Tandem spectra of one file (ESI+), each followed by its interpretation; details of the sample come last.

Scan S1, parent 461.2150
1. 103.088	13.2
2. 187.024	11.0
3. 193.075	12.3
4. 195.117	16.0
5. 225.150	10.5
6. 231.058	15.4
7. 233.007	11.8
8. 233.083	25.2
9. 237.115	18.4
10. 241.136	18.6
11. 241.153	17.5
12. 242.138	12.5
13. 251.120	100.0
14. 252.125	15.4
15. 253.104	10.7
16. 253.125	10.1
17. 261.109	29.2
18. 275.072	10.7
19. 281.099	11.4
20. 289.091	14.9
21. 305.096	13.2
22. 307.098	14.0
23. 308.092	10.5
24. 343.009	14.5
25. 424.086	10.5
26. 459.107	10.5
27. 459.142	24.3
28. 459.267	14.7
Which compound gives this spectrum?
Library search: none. Tentative formulas, best first: C19H30N6NaO6+ (score 0.25, explains 85%). Fragments with one fitting formula: 103.088 C4H11N2O+. RT = 143 s

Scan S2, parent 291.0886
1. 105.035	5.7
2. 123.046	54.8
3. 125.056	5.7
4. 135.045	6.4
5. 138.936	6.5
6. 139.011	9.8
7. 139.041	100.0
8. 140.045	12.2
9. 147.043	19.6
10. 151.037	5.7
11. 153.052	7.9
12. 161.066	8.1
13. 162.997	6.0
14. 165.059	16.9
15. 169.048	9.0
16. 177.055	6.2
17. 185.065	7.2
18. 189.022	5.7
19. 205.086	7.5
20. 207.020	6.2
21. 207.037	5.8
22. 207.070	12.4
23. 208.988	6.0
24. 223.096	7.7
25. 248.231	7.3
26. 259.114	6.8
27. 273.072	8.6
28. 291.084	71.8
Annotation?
[M+H]+ of C15H14O6; a weak lead is epicatechin, Oc1cc(O)c2c(c1)OC(c1ccc(O)c(O)c1)C(O)C2 or something close to it. Estimated probability 0.55. RT = 118 s.
Possible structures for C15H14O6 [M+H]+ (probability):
epicatechin, Oc1cc(O)c2c(c1)OC(c1ccc(O)c(O)c1)C(O)C2 34%
2-(2,3-dihydroxyphenyl)-3,4-dihydro-2H-chromene-3,5,7-triol, Oc1cc(O)c2c(c1)OC(c1cccc(O)c1O)C(O)C2 4%
none of these 62%
Peak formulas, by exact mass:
105.035 C7H5O+
123.046 C7H7O2+
135.045 C8H7O2+
139.041 C7H7O3+
147.043 C9H7O2+
169.048 C8H9O4+
177.055 C10H9O3+
205.086 C12H13O3+ (C3H2O3 lost)
291.084 C15H15O6+ precursor

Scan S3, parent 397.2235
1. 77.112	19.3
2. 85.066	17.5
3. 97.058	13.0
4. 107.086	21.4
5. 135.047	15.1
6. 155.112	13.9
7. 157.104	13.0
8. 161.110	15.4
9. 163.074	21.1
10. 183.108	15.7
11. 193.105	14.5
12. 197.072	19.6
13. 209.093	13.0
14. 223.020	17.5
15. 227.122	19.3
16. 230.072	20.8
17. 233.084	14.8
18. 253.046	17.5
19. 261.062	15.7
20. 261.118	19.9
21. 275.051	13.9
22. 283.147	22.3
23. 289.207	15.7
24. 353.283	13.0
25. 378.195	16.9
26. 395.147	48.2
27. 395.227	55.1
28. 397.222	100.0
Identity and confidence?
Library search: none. No formula scored well. Fragments with one fitting formula: 107.086 C8H11+. RT = 319 s

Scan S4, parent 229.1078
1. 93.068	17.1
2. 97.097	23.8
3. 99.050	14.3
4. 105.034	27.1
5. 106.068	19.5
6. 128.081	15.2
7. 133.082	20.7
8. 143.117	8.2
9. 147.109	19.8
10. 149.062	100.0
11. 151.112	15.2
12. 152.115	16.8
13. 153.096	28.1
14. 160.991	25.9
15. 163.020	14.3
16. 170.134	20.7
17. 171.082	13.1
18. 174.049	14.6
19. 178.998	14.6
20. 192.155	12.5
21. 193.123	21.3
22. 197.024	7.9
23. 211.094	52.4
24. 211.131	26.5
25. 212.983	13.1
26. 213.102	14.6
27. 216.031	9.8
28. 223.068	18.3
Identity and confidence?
Ion formula probably C11H17O5+. Another ion of the same compound would help confirm this. Much of the strong signal is not assigned to this ion. RT = 204 s

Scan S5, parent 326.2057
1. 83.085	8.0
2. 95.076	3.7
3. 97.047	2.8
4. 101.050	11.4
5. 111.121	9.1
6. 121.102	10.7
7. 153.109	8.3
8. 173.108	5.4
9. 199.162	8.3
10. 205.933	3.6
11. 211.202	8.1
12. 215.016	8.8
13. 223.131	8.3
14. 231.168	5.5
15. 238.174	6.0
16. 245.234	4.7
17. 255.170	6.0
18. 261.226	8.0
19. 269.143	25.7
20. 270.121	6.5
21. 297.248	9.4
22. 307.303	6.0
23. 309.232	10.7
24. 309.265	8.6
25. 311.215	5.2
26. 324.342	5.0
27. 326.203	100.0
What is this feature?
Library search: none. No formula scored well. Fragments with one fitting formula: 121.102 C9H13+, 83.085 C6H11+. RT = 445 s

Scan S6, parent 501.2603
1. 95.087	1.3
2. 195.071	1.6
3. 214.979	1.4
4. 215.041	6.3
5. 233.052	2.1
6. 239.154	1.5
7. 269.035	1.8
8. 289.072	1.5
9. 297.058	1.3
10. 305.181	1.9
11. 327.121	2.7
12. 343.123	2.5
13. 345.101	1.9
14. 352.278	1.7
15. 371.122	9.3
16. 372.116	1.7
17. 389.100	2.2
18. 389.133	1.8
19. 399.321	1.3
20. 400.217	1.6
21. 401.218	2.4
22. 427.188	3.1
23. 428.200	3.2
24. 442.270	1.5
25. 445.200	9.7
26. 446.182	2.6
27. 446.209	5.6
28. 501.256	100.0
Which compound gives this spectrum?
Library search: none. No formula scored well. Precursor loses C4H8 to 445.200. Fragments with one fitting formula: 95.087 C7H11+. RT = 402 s

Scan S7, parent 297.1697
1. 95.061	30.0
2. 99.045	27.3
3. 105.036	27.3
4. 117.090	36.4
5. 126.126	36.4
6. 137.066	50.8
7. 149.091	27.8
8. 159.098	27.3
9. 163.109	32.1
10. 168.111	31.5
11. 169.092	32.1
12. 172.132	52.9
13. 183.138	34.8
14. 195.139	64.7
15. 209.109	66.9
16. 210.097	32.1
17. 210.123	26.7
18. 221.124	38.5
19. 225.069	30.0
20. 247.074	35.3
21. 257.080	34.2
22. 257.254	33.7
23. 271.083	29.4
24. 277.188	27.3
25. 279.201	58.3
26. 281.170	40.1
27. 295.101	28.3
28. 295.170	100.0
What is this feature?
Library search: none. No formula scored well. Fragments with one fitting formula: 126.126 C8H16N+, 99.045 C5H7O2+, 95.061 C5H7N2+. RT = 226 s

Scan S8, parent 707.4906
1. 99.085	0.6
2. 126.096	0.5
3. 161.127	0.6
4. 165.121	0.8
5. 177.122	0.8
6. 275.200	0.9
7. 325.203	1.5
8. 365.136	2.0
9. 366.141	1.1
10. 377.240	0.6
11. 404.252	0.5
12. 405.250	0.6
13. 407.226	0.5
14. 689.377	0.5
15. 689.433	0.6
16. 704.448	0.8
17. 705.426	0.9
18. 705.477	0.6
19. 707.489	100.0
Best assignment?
Ion formula probably C35H72NaO12+. Another ion of the same compound would help confirm this. RT = 403 s

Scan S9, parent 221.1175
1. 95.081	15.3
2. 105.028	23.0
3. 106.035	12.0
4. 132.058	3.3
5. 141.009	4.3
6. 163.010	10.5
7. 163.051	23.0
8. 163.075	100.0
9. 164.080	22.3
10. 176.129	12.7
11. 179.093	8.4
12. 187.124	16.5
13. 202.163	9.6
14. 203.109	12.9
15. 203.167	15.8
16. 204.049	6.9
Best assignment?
Ion formula C13H17O3+; adduct and structure open. A better scan would help confirm this. RT = 313 s

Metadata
Species: Homo sapiens
Instrument: maXis
Material: skin swab
Clinical group: deceased
Method: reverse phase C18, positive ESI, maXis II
Extract: 80% methanol
Treatment: decomposition of donor body outdoors
Data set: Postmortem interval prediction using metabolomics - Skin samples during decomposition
